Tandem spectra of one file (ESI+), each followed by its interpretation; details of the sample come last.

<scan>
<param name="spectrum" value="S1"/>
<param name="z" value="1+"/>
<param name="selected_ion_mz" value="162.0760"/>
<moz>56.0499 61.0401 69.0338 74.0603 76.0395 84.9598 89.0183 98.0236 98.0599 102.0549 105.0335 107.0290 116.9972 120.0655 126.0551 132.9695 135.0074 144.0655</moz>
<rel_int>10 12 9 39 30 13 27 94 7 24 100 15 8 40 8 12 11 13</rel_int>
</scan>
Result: C6H12NO4+; most likely C6H11NO4 as [M+H]+. No structure assigned. (p = 0.96). RT = 377 s.
Ranked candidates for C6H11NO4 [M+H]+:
- N-acetyl-threonine, CC(=O)NC(C(=O)O)C(C)O: 6%
- 3-hydroxybutyroyl glycine, CC(O)CC(=O)NCC(=O)O: 4%
- none of these: 90%
Peak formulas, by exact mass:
- m/z 144.0655 C6H10NO3+ (loss of H2O)
- m/z 126.0551 C6H8NO2+ (loss of 2 H2O)
- m/z 120.0655 C4H10NO3+ (loss of C2H2O)
- m/z 102.0549 C4H8NO2+ (loss of C2H4O2)
- m/z 98.0599 C5H8NO+ (loss of CH2O2 + H2O)
- m/z 98.0236 C4H4NO2+ (loss of C2H8O2)
- m/z 76.0395 C2H6NO2+ (loss of C4H6O2)
- m/z 74.0603 C3H8NO+ (loss of C3H4O3)
- m/z 69.0338 C4H5O+ (loss of C2H7NO3)
- m/z 56.0499 C3H6N+ (loss of C3H6O4)

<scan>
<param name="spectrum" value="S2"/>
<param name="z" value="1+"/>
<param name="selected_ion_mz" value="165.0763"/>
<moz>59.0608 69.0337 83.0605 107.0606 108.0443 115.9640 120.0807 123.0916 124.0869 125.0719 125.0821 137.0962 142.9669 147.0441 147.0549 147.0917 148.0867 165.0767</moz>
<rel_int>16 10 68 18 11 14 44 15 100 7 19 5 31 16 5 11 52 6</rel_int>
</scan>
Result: Small ions: 125.0821 C5H9N4+, 108.0443 C6H6NO+, 107.0606 C6H7N2+, 83.0605 C4H7N2+, 59.0608 C2H7N2+. RT = 470 s

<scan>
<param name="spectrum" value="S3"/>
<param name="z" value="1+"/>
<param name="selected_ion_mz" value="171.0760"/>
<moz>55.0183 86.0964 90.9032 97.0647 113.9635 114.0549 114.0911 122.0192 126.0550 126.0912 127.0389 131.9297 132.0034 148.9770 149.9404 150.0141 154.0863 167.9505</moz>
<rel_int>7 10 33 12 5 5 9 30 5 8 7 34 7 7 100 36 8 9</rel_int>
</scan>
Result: Ion formula probably C7H11N2O3+. Another ion of the same compound would help confirm this. Some main peaks are unassigned, so the spectrum may be mixed. RT = 397 s

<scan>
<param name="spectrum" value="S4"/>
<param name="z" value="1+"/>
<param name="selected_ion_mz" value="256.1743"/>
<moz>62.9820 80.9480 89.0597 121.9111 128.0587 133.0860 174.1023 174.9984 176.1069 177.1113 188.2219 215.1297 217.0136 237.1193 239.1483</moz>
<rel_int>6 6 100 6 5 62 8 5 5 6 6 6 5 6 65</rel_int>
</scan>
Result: [M+NH4]+ of C10H22O6, probably pentaethylene glycol, OCCOCCOCCOCCOCCO. Class: Organooxygen compounds. (p = 0.89). RT = 706 s.
Ranked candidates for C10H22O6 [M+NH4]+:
- pentaethylene glycol, OCCOCCOCCOCCOCCO: 89%
- none of these: 11%
Peak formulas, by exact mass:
- m/z 239.1483 C10H23O6+ (loss of NH3)
- m/z 177.1113 C8H17O4+ (piece *CCOCCOCCOCCO)
- m/z 133.0860 C6H13O3+ (piece *CCOCCOCCO)
- m/z 89.0597 C4H9O2+ (piece *CCOCCO)

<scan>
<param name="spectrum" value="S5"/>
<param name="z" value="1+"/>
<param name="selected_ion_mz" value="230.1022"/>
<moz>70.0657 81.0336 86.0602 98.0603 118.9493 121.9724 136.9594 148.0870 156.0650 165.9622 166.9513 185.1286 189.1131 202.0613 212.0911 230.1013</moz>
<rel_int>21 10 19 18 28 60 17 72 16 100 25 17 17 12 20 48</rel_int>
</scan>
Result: Ion formula probably C10H16NO5+. The call may need more than this one scan. RT = 524 s

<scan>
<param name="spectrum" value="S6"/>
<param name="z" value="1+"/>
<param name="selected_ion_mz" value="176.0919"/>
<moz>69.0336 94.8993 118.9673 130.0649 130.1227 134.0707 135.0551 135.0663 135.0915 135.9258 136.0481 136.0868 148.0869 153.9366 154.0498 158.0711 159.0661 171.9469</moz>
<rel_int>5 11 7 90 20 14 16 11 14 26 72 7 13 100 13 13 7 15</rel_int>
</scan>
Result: Small ions: 159.0661 C8H7N4+, 148.0869 C8H10N3+, 135.0663 C6H7N4+, 134.0707 C7H8N3+, 69.0336 C4H5O+. RT = 541 s

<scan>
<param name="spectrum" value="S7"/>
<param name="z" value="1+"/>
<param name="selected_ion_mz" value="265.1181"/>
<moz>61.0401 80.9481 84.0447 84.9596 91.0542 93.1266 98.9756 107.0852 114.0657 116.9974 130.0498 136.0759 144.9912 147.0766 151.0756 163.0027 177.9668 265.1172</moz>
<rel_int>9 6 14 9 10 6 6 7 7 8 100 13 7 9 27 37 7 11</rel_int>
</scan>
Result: [M+H]+ of C13H16N2O4, probably Phenylacetylglutamine, NC(=O)CCC(NC(=O)Cc1ccccc1)C(=O)O. Class: Carboxylic acids and derivatives. (p = 0.90). RT = 345 s.
Ranked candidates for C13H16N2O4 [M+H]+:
- Phenylacetylglutamine, NC(=O)CCC(NC(=O)Cc1ccccc1)C(=O)O: 90%
- none of these: 10%
Peak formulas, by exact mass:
- m/z 265.1172 C13H17N2O4+ precursor
- m/z 151.0756 C9H11O2+ (loss of C4H6N2O2)
- m/z 147.0766 C5H11N2O3+ (piece *NC(CCC(N)=O)C(=O)O)
- m/z 136.0759 C8H10NO+ (piece *NC(=O)Cc1ccccc1)
- m/z 130.0498 C5H8NO3+ (piece *C(CCC(N)=O)C(=O)O)
- m/z 107.0852 C8H11+ (loss of C5H6N2O4)
- m/z 91.0542 C7H7+ benzyl/tropylium
- m/z 84.0447 C4H6NO+ (loss of C9H11NO3)

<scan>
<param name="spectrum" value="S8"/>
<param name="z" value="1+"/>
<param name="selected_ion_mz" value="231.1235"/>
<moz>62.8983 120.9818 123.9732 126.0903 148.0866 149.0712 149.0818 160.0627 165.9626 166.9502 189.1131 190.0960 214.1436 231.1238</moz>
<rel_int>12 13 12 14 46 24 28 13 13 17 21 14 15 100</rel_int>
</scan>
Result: Ion formula probably C12H15N4O+. Another ion of the same compound would help confirm this. (p = 0.89). RT = 552 s.
Peak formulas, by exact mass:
- m/z 231.1238 C12H15N4O+ precursor
- m/z 189.1131 C10H13N4+ (loss of C2H2O)
- m/z 160.0627 C9H8N2O+•
- m/z 149.0818 C7H9N4+ (loss of C5H6O)
- m/z 149.0712 C8H9N2O+ (loss of C4H6N2)
- m/z 148.0866 C8H10N3+ (loss of C4H5NO)

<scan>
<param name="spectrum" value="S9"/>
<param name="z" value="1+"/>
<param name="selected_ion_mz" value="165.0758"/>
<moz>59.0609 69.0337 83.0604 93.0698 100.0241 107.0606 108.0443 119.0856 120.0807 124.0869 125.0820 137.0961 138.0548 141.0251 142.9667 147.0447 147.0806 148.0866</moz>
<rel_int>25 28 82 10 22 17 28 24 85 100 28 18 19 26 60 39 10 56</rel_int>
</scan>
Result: Small ions: 125.0820 C5H9N4+, 108.0443 C6H6NO+, 107.0606 C6H7N2+, 83.0604 C4H7N2+, 59.0609 C2H7N2+. RT = 420 s

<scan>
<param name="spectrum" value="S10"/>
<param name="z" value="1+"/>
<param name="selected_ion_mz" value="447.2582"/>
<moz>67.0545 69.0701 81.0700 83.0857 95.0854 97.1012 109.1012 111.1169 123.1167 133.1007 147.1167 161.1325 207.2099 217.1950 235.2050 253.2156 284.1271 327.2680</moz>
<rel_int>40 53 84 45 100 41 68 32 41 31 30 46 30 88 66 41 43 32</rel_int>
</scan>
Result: Ion formula probably C22H39O9+. (p = 0.86). RT = 276 s.
Peak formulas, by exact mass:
- m/z 253.2156 C16H29O2+ (loss of C6H10O7)
- m/z 235.2050 C16H27O+
- m/z 217.1950 C16H25+
- m/z 207.2099 C15H27+
- m/z 161.1325 C12H17+
- m/z 147.1167 C11H15+
- m/z 133.1007 C10H13+
- m/z 123.1167 C9H15+
- m/z 111.1169 C8H15+
- m/z 109.1012 C8H13+
- m/z 97.1012 C7H13+
- m/z 95.0854 C7H11+
- m/z 83.0857 C6H11+
- m/z 81.0700 C6H9+
- m/z 69.0701 C5H9+
- m/z 67.0545 C5H7+

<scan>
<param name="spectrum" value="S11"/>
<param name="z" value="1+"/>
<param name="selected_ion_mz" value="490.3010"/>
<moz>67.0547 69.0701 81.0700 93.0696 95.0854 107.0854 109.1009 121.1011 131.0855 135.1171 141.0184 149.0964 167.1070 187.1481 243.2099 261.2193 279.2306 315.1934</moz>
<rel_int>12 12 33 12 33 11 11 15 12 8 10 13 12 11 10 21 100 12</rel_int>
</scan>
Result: C24H44NO9+; most likely C24H40O9 as [M+NH4]+. No structure assigned. Class: Fatty Acyls. (p = 0.94). RT = 298 s.
Peak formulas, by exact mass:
- m/z 243.2099 C18H27+
- m/z 187.1481 C14H19+
- m/z 167.1070 C10H15O2+
- m/z 149.0964 C10H13O+
- m/z 141.0184 C6H5O4+
- m/z 135.1171 C10H15+
- m/z 131.0855 C10H11+
- m/z 121.1011 C9H13+
- m/z 109.1009 C8H13+
- m/z 107.0854 C8H11+
- m/z 95.0854 C7H11+
- m/z 93.0696 C7H9+
- m/z 81.0700 C6H9+
- m/z 69.0701 C5H9+
- m/z 67.0547 C5H7+

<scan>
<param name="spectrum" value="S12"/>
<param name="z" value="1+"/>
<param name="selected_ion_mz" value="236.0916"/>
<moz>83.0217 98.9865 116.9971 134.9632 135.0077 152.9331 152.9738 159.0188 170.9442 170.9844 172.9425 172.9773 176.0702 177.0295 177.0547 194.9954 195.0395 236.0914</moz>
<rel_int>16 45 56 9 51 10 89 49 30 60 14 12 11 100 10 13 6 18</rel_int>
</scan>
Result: Probably not a sample metabolite as such: calcium adduct ion, CaC6H18N3O4+. (p = 0.68). RT = 367 s

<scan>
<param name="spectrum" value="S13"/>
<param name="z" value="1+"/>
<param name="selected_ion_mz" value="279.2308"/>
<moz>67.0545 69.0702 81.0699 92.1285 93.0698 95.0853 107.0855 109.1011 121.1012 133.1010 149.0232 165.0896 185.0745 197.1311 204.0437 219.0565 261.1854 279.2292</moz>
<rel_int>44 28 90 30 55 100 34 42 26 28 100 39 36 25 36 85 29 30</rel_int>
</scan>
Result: Ion formula probably C18H31O2+. (p = 0.76). RT = 290 s.
Peak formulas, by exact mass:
- m/z 279.2292 C18H31O2+ precursor
- m/z 133.1010 C10H13+ (loss of C8H18O2)
- m/z 121.1012 C9H13+ (loss of C9H18O2)
- m/z 109.1011 C8H13+ (loss of C10H18O2)
- m/z 107.0855 C8H11+ (loss of C10H20O2)
- m/z 95.0853 C7H11+ (loss of C11H20O2)
- m/z 93.0698 C7H9+ (loss of C11H22O2)
- m/z 81.0699 C6H9+ (loss of C12H22O2)
- m/z 69.0702 C5H9+
- m/z 67.0545 C5H7+

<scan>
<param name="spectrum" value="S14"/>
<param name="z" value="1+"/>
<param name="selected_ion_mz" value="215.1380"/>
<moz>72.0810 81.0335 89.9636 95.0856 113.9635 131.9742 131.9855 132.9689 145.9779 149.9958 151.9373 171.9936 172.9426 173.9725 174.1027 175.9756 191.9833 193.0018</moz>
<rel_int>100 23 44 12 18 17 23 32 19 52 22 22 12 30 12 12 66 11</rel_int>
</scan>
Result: Small ions: 95.0856 C7H11+, 81.0335 C5H5O+, 72.0810 C4H10N+. RT = 749 s

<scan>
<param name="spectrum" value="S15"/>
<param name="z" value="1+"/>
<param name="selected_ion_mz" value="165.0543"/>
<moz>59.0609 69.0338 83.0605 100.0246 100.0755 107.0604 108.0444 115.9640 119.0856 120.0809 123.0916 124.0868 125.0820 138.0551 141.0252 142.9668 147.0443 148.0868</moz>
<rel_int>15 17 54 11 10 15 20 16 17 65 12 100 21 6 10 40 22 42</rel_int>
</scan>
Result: Neutral losses: H2O to 147.0443. Small ions: 108.0444 C6H6NO+, 107.0604 C6H7N2+, 100.0755 C5H10NO+, 83.0605 C4H7N2+, 69.0338 C4H5O+, 59.0609 C2H7N2+. RT = 433 s

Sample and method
Organism or sample type: Homo sapiens
Instrument: Q Exactive
Run details: clinical group: type 1 diabetes, overweight; material: urine; method: C18 RP-UHPLC, positive mode, Q Exactive
Dataset: IIN - Seed Urine Data
